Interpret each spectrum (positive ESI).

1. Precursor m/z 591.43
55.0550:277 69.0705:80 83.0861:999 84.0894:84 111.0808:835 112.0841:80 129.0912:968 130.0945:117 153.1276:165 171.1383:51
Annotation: By mass alone: 171.1383 C10H19O2+, 153.1276 C10H17O+, 129.0912 C7H13O2+, 111.0808 C7H11O+, 83.0861 C6H11+, 69.0705 C5H9+, 55.0550 C4H7+. It comes off at 446 s.

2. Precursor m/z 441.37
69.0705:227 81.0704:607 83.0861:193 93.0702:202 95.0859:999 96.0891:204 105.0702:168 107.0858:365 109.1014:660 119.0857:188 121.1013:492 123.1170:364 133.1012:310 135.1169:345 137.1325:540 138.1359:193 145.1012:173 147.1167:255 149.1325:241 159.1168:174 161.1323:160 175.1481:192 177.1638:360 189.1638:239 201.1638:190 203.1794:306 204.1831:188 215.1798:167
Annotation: By mass alone: 161.1323 C12H17+, 159.1168 C12H15+, 149.1325 C11H17+, 145.1012 C11H13+, 137.1325 C10H17+, 119.0857 C9H11+, 109.1014 C8H13+, 107.0858 C8H11+, 105.0702 C8H9+, 95.0859 C7H11+, 93.0702 C7H9+, 83.0861 C6H11+, 81.0704 C6H9+, 69.0705 C5H9+. It comes off at 444 s.

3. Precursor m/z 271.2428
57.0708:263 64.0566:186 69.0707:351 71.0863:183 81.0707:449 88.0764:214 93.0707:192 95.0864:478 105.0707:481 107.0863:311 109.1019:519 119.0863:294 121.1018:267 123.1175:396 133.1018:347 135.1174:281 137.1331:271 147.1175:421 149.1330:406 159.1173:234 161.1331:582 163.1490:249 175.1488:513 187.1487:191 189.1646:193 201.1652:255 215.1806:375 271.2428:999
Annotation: By mass alone: 163.1490 C12H19+, 161.1331 C12H17+, 159.1173 C12H15+, 149.1330 C11H17+, 137.1331 C10H17+, 119.0863 C9H11+, 109.1019 C8H13+, 107.0863 C8H11+, 105.0707 C8H9+, 95.0864 C7H11+, 93.0707 C7H9+, 81.0707 C6H9+, 71.0863 C5H11+, 69.0707 C5H9+. It comes off at 445 s.

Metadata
Organism: Euphorbiaceae
Mass spectrometer: Q-Exactive Plus
Preparation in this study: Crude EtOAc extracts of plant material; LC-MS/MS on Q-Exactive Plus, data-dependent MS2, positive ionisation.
Run details: method: Q-Exactive Plus, ddMS2, positive mode; setting: New Caledonia; extract: ethyl acetate; material: plant crude extract
Dataset: New Caledonian Euphorbiaceae part2
